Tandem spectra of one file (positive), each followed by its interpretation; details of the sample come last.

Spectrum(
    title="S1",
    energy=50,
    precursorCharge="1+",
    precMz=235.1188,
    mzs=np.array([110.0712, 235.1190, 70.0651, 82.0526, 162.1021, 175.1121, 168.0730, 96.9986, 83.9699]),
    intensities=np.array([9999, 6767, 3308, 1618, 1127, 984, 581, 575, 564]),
    annotation=["C5H8N3+ histidine immonium", "C11H15N4O2+ precursor", "C4H8N+ pyrrolinium (proline/pyrrolidine immonium)", "", "C9H12N3+", "", "", "", ""]
)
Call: Likely Cyclo(his-pro), O=C1C(Cc2cnc[nH]2)N=C(O)C2CCCN12 (C11H14N4O2, [M+H]+). Class: Carboxylic acids and derivatives. Estimated probability 0.84. Retention time: 42 s.
Ranked candidates for C11H14N4O2 [M+H]+: Cyclo(his-pro), O=C1C(Cc2cnc[nH]2)N=C(O)C2CCCN12: 84%; not listed: 16%

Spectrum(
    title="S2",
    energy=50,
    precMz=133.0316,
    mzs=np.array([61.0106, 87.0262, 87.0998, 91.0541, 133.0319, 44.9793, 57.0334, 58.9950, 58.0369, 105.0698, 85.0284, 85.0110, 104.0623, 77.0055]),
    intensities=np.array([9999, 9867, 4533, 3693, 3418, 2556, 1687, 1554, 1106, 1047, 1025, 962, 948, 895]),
    annotation=["C2H5S+", "C4H7S+", "", "", "C5H9O2S+ precursor", "CHS+", "C3H5O+", "C2H3S+", "", "", "C4H5O2+", "C4H5S+", "", "C2H5OS+"]
)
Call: Ion C5H9O2S+, likely [M+H]+ of C5H8O2S; structure open. Estimated probability 0.71. The spectrum may be mixed. Retention time: 42 s.
Ranked candidates for C5H8O2S [M+H]+: 3-methylsulfanyloxolan-2-one, CSC1CCOC1=O: 18%; not listed: 82%

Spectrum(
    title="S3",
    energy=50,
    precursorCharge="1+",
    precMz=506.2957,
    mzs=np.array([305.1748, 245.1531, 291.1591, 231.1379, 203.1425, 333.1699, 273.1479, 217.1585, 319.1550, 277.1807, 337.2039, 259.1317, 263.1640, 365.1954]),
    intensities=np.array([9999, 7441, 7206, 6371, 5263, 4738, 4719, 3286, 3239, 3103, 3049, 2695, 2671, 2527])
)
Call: Formula: undetermined. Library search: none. Retention time: 42 s.

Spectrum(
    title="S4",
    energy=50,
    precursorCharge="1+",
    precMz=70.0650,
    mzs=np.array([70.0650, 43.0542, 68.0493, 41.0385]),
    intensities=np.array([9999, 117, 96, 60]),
    annotation=["C4H8N+ precursor", "C3H7+", "", "C3H5+"]
)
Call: Ion formula C4H8N+; adduct and structure open. Estimated probability 0.99. Retention time: 39 s.

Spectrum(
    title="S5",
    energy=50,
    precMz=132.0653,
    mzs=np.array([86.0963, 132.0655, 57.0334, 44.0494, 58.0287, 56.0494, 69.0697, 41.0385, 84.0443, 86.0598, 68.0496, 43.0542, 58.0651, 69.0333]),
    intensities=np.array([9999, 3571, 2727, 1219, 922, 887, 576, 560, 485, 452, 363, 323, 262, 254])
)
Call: Ion formula C5H10NO3+; adduct and structure open. Some main peaks are unassigned, so the spectrum may be mixed. The spectrum may be mixed. Retention time: 40 s.

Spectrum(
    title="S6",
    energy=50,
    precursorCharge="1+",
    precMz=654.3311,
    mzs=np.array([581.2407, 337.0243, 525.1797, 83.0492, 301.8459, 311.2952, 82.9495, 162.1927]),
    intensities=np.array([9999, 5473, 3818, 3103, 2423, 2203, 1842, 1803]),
    annotation=["C29H43O8P2+", "C11H15O8P2+", "C25H35O8P2+", "C5H7O+", "", "C20H39O2+", "", ""]
)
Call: Tentatively CC(C)(C)c1ccc(OP2(=O)OCC3(CO2)COP(=O)(Oc2ccc(C(C)(C)C)cc2C(C)(C)C)OC3)c(C(C)(C)C)c1 (C33H50O8P2, [M+NH4]+). A better scan would help confirm this. Estimated probability 0.60. Retention time: 42 s.
Ranked candidates for C33H50O8P2 [M+NH4]+: CC(C)(C)c1ccc(OP2(=O)OCC3(CO2)COP(=O)(Oc2ccc(C(C)(C)C)cc2C(C)(C)C)OC3)c(C(C)(C)C)c1: 60%; not listed: 40%

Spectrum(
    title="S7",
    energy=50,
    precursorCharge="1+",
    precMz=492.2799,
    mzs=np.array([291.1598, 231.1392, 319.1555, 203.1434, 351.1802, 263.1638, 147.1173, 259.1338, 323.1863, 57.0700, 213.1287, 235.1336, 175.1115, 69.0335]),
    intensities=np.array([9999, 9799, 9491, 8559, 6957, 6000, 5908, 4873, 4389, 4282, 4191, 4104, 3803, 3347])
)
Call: Small ions: 69.0335 C4H5O+, 57.0700 C4H9+. Formula: undetermined. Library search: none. Retention time: 43 s.

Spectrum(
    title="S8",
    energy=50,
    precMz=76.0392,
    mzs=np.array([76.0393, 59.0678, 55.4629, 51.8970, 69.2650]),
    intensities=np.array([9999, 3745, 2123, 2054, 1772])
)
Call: Tentative composition C2H6NO2+. A better scan would help confirm this. Retention time: 41 s.

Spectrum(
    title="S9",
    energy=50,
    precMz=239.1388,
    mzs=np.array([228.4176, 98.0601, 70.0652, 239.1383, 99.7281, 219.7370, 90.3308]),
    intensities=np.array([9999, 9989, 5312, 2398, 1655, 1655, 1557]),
    annotation=["", "C5H8NO+", "C4H8N+", "C12H19N2O3+ precursor", "", "", ""]
)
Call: Ion formula C12H19N2O3+; adduct and structure open. Estimated probability 0.99. Retention time: 37 s.

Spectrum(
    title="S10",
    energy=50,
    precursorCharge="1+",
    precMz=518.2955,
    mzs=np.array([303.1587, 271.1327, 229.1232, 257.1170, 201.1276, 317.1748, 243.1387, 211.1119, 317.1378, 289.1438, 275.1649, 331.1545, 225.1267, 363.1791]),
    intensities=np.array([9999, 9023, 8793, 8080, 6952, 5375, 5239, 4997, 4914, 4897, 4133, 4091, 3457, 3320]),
    annotation=["", "C17H19O3+", "C15H17O2+", "C16H17O3+", "C14H17O+", "", "C16H19O2+", "C15H15O+", "", "", "C17H23O3+", "", "C16H17O+", ""]
)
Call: Tentative composition C25H44NO10+. Estimated probability 0.51. Retention time: 42 s.

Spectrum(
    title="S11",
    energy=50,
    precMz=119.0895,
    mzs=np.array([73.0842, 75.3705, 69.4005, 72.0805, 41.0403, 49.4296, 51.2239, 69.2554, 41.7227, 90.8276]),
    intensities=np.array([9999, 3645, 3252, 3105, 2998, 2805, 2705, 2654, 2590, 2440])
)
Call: Ion formula C5H12NO2+; adduct and structure open. What was isolated is the M+1 isotope of that ion. Retention time: 40 s.

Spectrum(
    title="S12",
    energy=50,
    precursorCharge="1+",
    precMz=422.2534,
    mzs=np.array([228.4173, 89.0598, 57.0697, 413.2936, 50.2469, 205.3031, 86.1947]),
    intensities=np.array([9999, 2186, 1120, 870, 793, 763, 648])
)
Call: Tentative composition C23H36NO6+. Some main peaks are unassigned, so the spectrum may be mixed. Retention time: 43 s.

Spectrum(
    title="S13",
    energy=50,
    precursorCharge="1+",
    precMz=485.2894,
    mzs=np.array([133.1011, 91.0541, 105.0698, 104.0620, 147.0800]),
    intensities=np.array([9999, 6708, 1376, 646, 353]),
    annotation=["C10H13+", "C7H7+ benzyl/tropylium", "C8H9+", "", ""]
)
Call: Likely CCCc1ccc(C2OC(C(O)CO)C3OC(c4ccc(CCC)cc4)OC(CCC)C3O2)cc1 (C29H40O6, [M+H]+). Class: Benzene and substituted derivatives. Estimated probability 0.87. Retention time: 42 s.
Ranked candidates for C29H40O6 [M+H]+: CCCc1ccc(C2OC(C(O)CO)C3OC(c4ccc(CCC)cc4)OC(CCC)C3O2)cc1: 87%; not listed: 13%

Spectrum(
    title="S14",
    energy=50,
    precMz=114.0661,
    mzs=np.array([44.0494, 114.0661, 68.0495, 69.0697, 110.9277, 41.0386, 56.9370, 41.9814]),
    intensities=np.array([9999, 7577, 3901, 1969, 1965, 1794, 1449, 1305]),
    annotation=["C2H6N+", "C4H8N3O+ precursor", "", "", "", "C3H5+", "", ""]
)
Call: Ion C4H8N3O+, likely [M+H]+ of C4H7N3O; structure open. Estimated probability 0.88. The spectrum may be mixed. Retention time: 38 s.
Ranked candidates for C4H7N3O [M+H]+: Creatinine, CN1CC(=O)NC1=N: 11%; not listed: 89%

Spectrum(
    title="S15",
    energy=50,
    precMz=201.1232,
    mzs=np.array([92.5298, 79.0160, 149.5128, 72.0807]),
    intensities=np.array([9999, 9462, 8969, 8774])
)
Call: Ion formula C9H17N2O3+; adduct and structure open. This ion alone may not settle the call. Some main peaks are unassigned, so the spectrum may be mixed. Retention time: 37 s.

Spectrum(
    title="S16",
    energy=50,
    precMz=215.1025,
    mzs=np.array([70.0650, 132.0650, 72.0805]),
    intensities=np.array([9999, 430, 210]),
    annotation=["C4H8N+", "C5H10NO3+", ""]
)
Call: Ion C9H15N2O4+, likely [M+H]+ of C9H14N2O4; structure open. Class: Carboxylic acids and derivatives. Estimated probability 0.88. The spectrum may be mixed. Retention time: 39 s.

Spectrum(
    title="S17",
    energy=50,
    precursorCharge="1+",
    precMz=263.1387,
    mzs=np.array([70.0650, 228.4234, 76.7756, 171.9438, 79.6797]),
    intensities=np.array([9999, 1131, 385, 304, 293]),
    annotation=["C4H8N+", "", "", "", ""]
)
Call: Ion C14H19N2O3+, likely [M+H]+ of C14H18N2O3; structure open. A better scan would help confirm this. Estimated probability 0.91. Retention time: 40 s.
Ranked candidates for C14H18N2O3 [M+H]+: Prolylyphenylalanine, O=C(O)C(Cc1ccccc1)NC(=O)C1CCCN1: 29%; not listed: 71%

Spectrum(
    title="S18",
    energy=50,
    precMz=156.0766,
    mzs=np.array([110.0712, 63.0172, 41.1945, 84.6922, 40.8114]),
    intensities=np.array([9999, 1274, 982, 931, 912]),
    annotation=["C5H8N3+", "", "", "", ""]
)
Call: Ion C6H10N3O2+, likely [M+H]+ of C6H9N3O2; structure open. A better scan would help confirm this. Estimated probability 0.91. Retention time: 39 s.
Ranked candidates for C6H9N3O2 [M+H]+: 2-(2-amino-1H-imidazol-5-yl)propanoic acid, CC(C(=O)O)c1cnc(N)[nH]1: 32%; histidine, NC(Cc1c[nH]cn1)C(=O)O: 11%; not listed: 57%

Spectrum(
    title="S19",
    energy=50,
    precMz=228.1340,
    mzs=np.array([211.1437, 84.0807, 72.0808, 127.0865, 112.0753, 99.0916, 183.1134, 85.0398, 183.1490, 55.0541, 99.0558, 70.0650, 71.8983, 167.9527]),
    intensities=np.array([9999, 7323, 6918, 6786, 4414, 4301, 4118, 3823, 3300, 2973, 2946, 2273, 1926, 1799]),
    annotation=["", "C5H10N+", "C4H10N+", "C6H11N2O+", "C6H10NO+", "C5H11N2+", "C9H15N2O2+", "C3H5N2O+", "", "C4H7+", "C4H7N2O+", "C4H8N+", "", ""]
)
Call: Ion formula C10H18N3O3+; adduct and structure open. This ion alone may not settle the call. Estimated probability 0.98. The spectrum may be mixed. Retention time: 38 s.

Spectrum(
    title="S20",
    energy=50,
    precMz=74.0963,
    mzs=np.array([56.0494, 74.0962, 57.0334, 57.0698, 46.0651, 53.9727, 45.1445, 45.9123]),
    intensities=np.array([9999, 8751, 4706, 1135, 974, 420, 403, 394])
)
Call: Tentative composition C4H12N+. The spectrum may be mixed. Retention time: 39 s.

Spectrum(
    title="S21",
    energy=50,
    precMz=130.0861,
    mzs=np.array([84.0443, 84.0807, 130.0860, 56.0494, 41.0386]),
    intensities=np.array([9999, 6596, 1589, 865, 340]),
    annotation=["C4H6NO+", "C5H10N+", "C6H12NO2+ precursor", "C3H6N+", ""]
)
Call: Tentatively Pipecolic acid, O=C(O)C1CCCCN1 (C6H11NO2, [M+H]+). Class: Carboxylic acids and derivatives. Estimated probability 0.70. The spectrum may be mixed. Retention time: 37 s.
Ranked candidates for C6H11NO2 [M+H]+: Pipecolic acid, O=C(O)C1CCCCN1: 70%; not listed: 30%

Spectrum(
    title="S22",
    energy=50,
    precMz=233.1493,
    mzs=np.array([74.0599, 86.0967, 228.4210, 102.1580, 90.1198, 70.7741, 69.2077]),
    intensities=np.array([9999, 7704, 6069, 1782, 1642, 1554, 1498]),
    annotation=["C3H8NO+", "C5H12N+", "", "", "", "", ""]
)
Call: Ion formula C10H21N2O4+; adduct and structure open. Class: Carboxylic acids and derivatives. Estimated probability 0.98. Retention time: 40 s.

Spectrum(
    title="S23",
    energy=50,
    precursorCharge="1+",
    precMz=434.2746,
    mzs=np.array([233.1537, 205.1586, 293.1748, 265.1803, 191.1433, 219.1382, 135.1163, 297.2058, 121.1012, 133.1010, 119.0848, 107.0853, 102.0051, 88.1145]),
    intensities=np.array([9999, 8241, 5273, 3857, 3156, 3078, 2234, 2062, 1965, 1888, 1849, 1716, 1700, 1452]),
    annotation=["C15H21O2+", "C14H21O+", "", "", "C13H19O+", "C14H19O2+", "C10H15+", "C17H29O4+", "C9H13+", "C10H13+", "C9H11+", "C8H11+", "", ""]
)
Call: Tentative composition C21H40NO8+. This spectrum alone may not be enough to confirm it. Estimated probability 0.62. Retention time: 43 s.

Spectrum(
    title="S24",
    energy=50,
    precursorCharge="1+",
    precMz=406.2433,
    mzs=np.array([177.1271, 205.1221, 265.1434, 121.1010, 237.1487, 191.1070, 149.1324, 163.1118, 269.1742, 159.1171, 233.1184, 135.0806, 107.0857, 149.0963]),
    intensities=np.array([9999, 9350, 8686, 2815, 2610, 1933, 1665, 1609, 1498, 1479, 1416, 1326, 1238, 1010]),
    annotation=["C12H17O+", "C13H17O2+", "", "C9H13+", "", "C12H15O2+", "C11H17+", "C11H15O+", "C15H25O4+", "C12H15+", "", "C9H11O+", "C8H11+", "C10H13O+"]
)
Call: Ion C19H36NO8+, likely [M+NH4]+ of C19H32O8; structure open. Class: Carboxylic acids and derivatives. Estimated probability 0.76. Retention time: 43 s.

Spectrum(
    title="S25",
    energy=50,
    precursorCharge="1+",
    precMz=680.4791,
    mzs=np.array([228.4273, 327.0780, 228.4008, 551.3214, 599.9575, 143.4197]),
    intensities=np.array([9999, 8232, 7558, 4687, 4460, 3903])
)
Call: Tentative composition C42H67NO4P+. This ion alone may not settle the call. Some main peaks are unassigned, so the spectrum may be mixed. Retention time: 41 s.

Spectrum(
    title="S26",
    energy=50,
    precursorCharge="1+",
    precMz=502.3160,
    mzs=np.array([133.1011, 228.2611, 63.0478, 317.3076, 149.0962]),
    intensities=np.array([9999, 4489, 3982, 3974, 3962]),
    annotation=["C10H13+", "", "", "C22H39N+•", "C10H13O+"]
)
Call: Tentative composition C29H44NO6+. Estimated probability 0.82. Retention time: 42 s.

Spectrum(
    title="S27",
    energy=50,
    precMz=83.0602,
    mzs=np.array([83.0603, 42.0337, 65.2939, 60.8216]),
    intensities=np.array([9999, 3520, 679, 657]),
    annotation=["C4H7N2+ precursor", "C2H4N+", "", ""]
)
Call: Ion formula C4H7N2+; adduct and structure open. A better scan would help confirm this. Estimated probability 0.98. Retention time: 38 s.

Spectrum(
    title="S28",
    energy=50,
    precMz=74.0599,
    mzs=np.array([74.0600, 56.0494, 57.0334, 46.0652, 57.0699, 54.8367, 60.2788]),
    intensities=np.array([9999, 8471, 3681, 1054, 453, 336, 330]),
    annotation=["C3H8NO+ precursor", "C3H6N+", "C3H5O+", "C2H8N+", "", "", ""]
)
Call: Ion C3H8NO+, likely [M+H]+ of C3H7NO; structure open. Estimated probability 0.89. Retention time: 41 s.
Ranked candidates for C3H7NO [M+H]+: Aminoacetone, CC(=O)CN: 39%; Propanamide, CCC(N)=O: 9%; 2-aminoprop-2-en-1-ol, C=C(N)CO: 3%; not listed: 49%

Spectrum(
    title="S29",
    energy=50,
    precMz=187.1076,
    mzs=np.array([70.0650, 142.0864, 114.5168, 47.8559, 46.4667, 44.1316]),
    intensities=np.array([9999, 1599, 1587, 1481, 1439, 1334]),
    annotation=["C4H8N+", "C7H12NO2+", "", "", "", ""]
)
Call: Ion C8H15N2O3+, likely [M+H]+ of C8H14N2O3; structure open. Estimated probability 0.79. Retention time: 37 s.

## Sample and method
Source: Escherichia coli
Mass spectrometer: Thermo Orbitrap Exploris 240
Time: 0 h
Strain: clinical isolate
Dose: 4x MIC
Material: culture supernatant
Project: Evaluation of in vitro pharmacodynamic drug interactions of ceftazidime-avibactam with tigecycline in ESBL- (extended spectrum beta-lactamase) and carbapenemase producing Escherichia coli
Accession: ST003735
